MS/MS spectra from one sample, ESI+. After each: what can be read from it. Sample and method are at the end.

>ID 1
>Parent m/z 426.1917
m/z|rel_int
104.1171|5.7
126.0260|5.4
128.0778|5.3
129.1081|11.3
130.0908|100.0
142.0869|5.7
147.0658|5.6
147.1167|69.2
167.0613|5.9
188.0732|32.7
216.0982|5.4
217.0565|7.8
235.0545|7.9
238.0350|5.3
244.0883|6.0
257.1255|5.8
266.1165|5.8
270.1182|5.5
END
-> Small ions: 147.1167 C11H15+, 104.1171 C4H14N3+. No confident formula. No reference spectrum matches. tR 0.8 min.

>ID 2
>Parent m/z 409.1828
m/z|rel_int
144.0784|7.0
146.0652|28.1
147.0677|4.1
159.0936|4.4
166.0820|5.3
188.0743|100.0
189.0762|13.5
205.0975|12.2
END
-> The ion is C22H25N4O4+. Some main peaks are unassigned, so the spectrum may be mixed. tR 0.8 min.

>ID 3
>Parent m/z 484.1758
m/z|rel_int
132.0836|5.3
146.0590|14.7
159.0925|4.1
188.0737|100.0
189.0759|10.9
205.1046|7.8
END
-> Ion formula probably C18H31KN5O8+. Another ion of the same compound would help confirm this. tR 0.9 min.

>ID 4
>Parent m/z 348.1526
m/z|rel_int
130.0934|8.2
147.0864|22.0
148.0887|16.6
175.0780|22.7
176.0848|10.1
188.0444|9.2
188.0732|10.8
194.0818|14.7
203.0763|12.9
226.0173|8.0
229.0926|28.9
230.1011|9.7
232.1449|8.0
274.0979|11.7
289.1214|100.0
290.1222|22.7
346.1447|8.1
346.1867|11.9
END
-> Ion formula probably C15H23N3NaO5+. Another ion of the same compound would help confirm this. Some main peaks are unassigned, so the spectrum may be mixed. tR 1.2 min.

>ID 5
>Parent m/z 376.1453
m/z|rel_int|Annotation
118.0717|9.4|
130.0809|8.0|
144.0765|13.5|C5H10N3O2+
146.0629|19.5|
159.0939|10.5|
159.1230|12.8|
179.0724|9.3|
187.1072|9.5|C8H15N2O3+
188.0717|100.0|C11H10NO2+
191.1042|11.7|
192.0718|10.0|
216.0796|8.2|C16H10N+
231.1128|7.2|C13H15N2O2+
243.0714|11.1|
316.0723|16.8|
334.0876|7.0|
350.0735|7.3|
351.0644|8.2|
END
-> Ion formula probably C18H22N3O6+. Another ion of the same compound would help confirm this. (p = 0.51). tR 1.4 min.

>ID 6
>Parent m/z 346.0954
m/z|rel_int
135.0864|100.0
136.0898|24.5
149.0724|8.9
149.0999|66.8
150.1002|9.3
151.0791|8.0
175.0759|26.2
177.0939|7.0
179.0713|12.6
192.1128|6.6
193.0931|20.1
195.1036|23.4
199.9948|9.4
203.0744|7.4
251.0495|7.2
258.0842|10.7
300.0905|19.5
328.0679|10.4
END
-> Neutral losses: CH2O2 to 300.0905. No confident formula. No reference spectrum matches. tR 2.3 min.

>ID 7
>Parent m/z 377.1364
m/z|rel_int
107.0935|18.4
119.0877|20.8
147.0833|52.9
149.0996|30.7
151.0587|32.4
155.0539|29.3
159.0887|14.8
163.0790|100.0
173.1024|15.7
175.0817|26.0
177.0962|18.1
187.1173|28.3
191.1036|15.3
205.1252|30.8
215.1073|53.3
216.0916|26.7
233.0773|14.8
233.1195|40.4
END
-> No confident formula. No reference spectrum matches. tR 2.5 min.

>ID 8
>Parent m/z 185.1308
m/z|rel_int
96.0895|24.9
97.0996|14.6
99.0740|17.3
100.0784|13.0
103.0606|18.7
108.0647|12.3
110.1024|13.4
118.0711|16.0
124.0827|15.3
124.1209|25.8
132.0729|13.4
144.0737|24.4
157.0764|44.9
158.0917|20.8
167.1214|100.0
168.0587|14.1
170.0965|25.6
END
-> Neutral losses: H2O to 167.1214. No confident formula. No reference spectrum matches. tR 2.5 min.

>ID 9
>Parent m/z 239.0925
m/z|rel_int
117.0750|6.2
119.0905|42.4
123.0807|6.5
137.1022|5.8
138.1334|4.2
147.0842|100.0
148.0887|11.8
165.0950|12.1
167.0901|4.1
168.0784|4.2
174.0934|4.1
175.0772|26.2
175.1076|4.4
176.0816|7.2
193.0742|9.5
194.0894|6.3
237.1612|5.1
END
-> The ion is C12H15O5+. A better scan would help confirm this. Some main peaks are unassigned, so the spectrum may be mixed. tR 2.6 min.

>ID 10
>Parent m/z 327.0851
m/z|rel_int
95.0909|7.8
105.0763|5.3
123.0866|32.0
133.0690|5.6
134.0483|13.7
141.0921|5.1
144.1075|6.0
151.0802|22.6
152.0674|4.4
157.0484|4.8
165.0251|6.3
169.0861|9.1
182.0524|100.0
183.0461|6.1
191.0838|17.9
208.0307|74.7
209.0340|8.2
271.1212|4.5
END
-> Ion formula probably C11H15N6O4S+. A better scan would help confirm this. tR 2.7 min.

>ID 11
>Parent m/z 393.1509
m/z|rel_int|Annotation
149.0281|7.8|
191.1116|5.5|
204.0870|6.6|
216.0899|100.0|
217.0943|16.2|
230.1033|13.4|
240.0891|41.9|
241.0940|8.4|
246.1018|6.6|
268.0864|5.5|
272.1074|6.4|
300.1072|41.2|C14H14N5O3+ loss of C2H7NO3
301.1147|8.2|C11H17N4O6+ loss of C5H4N2
END
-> Tentatively COC(=O)NC(C(=O)OC)C(O)Cc1c(C)nc2n(C)c3nc[nH]c3c(=O)n12 (C16H20N6O6, [M+H]+). Likely class: Carboxylic acids and derivatives. (p = 0.64). tR 2.7 min.
Possible structures for C16H20N6O6 [M+H]+ (probability): COC(=O)NC(C(=O)OC)C(O)Cc1c(C)nc2n(C)c3nc[nH]c3c(=O)n12: 64%; COC(=O)NC(CC(O)c1c(C)nc2n(C)c3nc[nH]c3c(=O)n12)C(=O)OC (in silico): 3%; none of these: 33%

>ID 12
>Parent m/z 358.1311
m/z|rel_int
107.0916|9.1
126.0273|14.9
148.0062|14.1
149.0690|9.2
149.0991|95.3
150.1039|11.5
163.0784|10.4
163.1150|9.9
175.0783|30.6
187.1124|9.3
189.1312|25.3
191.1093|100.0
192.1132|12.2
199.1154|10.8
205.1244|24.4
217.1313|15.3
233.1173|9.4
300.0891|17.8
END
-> Candidate ion formulas, none certain: C16H24NO6S+ (89% of fragment height). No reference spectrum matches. tR 2.8 min.

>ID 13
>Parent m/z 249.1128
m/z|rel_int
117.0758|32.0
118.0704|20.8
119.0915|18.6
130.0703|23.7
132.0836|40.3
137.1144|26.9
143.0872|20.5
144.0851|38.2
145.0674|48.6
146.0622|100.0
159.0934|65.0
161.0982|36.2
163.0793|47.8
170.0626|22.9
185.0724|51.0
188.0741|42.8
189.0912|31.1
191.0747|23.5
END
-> Neutral losses: C2H4O2 to 189.0912. No confident formula. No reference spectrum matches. tR 2.9 min.

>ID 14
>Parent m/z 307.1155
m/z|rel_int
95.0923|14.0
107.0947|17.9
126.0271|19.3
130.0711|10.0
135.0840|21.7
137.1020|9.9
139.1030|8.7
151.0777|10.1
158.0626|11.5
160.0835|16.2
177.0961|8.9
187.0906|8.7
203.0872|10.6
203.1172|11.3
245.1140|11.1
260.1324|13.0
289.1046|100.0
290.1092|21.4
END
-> Neutral losses: H2O to 289.1046. No confident formula. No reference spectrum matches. tR 3.0 min.

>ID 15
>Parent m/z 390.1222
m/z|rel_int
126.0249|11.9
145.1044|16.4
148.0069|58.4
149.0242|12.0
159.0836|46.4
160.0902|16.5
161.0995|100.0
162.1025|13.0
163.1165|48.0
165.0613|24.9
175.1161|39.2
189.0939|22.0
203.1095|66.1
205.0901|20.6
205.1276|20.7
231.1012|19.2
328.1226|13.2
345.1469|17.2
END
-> No confident formula. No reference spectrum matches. tR 3.0 min.

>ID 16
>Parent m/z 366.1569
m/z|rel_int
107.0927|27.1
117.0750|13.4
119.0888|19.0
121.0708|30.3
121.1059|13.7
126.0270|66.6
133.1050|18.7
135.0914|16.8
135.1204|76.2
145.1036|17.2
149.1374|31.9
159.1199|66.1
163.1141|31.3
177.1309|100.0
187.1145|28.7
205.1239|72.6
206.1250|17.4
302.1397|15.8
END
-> Neutral losses: CH2O2 + H2O to 302.1397. No confident formula. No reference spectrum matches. tR 3.0 min.

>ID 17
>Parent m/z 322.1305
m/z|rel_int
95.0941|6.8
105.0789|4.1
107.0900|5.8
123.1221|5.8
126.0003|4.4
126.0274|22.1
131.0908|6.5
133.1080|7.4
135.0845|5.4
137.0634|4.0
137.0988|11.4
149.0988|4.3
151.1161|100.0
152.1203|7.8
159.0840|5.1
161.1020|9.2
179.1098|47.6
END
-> The ion is C13H24NO6S+. A better scan would help confirm this. Some main peaks are unassigned, so the spectrum may be mixed. tR 3.0 min.

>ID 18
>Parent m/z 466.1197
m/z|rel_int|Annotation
126.0263|24.5|
153.1318|6.3|
165.0958|75.9|
166.0994|10.2|
201.1319|9.9|C11H21OS+
215.1480|5.5|C12H23OS+
217.1417|5.7|C11H21O4+
222.0794|17.9|C8H16NO4S+
234.0784|14.9|C9H16NO4S+
243.1397|14.8|
245.0492|100.0|
246.0519|12.4|
261.1412|6.3|
278.1454|4.4|
288.1254|5.2|
341.1144|4.6|
342.2234|11.7|
END
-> Ion C18H28NO9S2+, likely [M+H]+ of C18H27NO9S2; structure open. A better scan would help confirm this. (p = 0.89). tR 3.2 min.
Possible structures for C18H27NO9S2 [M+H]+ (probability): Cc1c(C)c2c(c(C)c1OS(=O)(=O)O)CCC(C)(CCC(=O)NCCS(=O)(=O)O)O2 (in silico): 20%; none of these: 80%

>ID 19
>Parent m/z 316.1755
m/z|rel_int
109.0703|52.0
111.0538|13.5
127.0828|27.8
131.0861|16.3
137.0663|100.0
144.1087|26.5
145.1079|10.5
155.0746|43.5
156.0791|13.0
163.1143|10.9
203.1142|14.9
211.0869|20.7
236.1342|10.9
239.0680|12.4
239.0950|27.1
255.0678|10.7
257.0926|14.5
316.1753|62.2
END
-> Ion formula probably C15H26NO6+. A better scan would help confirm this. Some main peaks are unassigned, so the spectrum may be mixed. tR 3.2 min.

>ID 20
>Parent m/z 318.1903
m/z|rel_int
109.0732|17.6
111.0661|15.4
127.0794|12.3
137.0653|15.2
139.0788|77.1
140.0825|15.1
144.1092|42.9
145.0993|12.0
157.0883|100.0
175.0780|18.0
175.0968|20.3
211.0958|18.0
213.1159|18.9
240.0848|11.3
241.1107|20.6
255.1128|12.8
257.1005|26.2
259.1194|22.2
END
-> Neutral losses: C3H9N to 259.1194. No confident formula. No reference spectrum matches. tR 3.3 min.

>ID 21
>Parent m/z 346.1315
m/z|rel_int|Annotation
105.0739|12.7|C5H13S+
121.0705|100.0|
126.0245|15.3|
131.0921|9.6|
137.0616|15.2|C5H13O2S+
159.1154|9.7|
161.0992|11.0|C8H17OS+
175.1194|10.1|
177.1309|10.8|C9H21OS+
179.1084|38.1|C8H19O2S+
185.0708|10.0|
205.1260|11.4|C10H21O2S+
215.0931|13.5|C10H15O5+
221.0818|16.5|C9H17O4S+
226.0817|22.1|
241.1033|14.4|C10H18NaO5+
250.1606|16.2|
283.1099|13.0|
END
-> Ion formula probably C13H25NNaO6S+. Another ion of the same compound would help confirm this. (p = 0.55). tR 3.4 min.

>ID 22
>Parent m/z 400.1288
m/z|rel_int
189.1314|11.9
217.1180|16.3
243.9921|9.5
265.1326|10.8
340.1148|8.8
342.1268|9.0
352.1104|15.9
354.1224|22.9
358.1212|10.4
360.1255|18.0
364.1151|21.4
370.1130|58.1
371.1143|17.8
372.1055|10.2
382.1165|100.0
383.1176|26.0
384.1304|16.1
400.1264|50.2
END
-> Neutral losses: H2O to 382.1165, C2H2O to 358.1212, CH2O2 to 354.1224. No confident formula. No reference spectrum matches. tR 3.5 min.

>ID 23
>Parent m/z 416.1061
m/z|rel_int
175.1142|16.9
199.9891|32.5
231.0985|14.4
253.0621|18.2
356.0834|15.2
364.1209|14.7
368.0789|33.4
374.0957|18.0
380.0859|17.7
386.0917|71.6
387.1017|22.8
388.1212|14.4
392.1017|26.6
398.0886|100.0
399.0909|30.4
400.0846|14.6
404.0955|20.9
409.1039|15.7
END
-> Neutral losses: 2 H2O to 380.0859, C2H2O to 374.0957, C2H4O2 to 356.0834. No confident formula. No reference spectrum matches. tR 3.5 min.

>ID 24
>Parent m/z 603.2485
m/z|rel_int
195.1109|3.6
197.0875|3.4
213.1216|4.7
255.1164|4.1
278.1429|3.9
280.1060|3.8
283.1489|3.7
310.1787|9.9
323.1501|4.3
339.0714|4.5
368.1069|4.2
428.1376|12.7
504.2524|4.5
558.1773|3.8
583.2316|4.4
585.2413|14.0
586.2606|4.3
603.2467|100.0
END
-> Neutral losses: H2O to 585.2413. Candidate ion formulas, none certain: C37H35N2O6+ (86% of fragment height); C29H39N4O8S+ (91% of fragment height). The first would be C37H34N2O6 as [M+H]+. Under C37H35N2O6+: peaks explained: 585.2413 C37H33N2O5+, 504.2524 C34H34NO3+, 368.1069 C27H14NO+, 323.1501 C17H23O6+, 310.1787 C20H24NO2+, 283.1489 C22H19+, 255.1164 C20H15+, 213.1216 C10H17N2O3+, 195.1109 C10H15N2O2+. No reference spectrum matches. tR 3.7 min.

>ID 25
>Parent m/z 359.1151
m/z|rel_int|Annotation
126.0272|6.6|
135.0486|5.7|C5H11O2S+
135.0832|8.1|C6H15OS+
165.0938|100.0|C7H17O2S+
165.1324|15.1|
166.0991|8.8|
189.1268|10.0|C13H17O+
191.1106|14.5|C9H19O2S+
191.1477|11.1|
193.1259|46.3|
205.1151|8.1|
205.1543|12.5|
209.1209|8.7|
235.1348|10.7|
245.0483|60.5|C10H13O5S+
246.0452|9.3|
316.1207|26.5|
317.1256|7.6|
END
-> Tentatively Cc1c(C)c2c(c(C)c1OS(=O)(=O)O)CCC(C)(CCC(=O)O)O2 (C16H22O7S, [M+H]+). A better scan would help confirm this. (p = 0.56). tR 3.8 min.
Possible structures for C16H22O7S [M+H]+ (probability): Cc1c(C)c2c(c(C)c1OS(=O)(=O)O)CCC(C)(CCC(=O)O)O2: 56%; Cc1c(C)c(OS(=O)(=O)O)c(C)c(CCC2(C)CCC(=O)O2)c1O: 7%; none of these: 37%

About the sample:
Source given for the study: animalia
Mass spectrometer: maXis
Preparation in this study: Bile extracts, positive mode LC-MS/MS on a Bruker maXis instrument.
Material: bile
Method: positive mode LC-MS/MS, maXis
Project: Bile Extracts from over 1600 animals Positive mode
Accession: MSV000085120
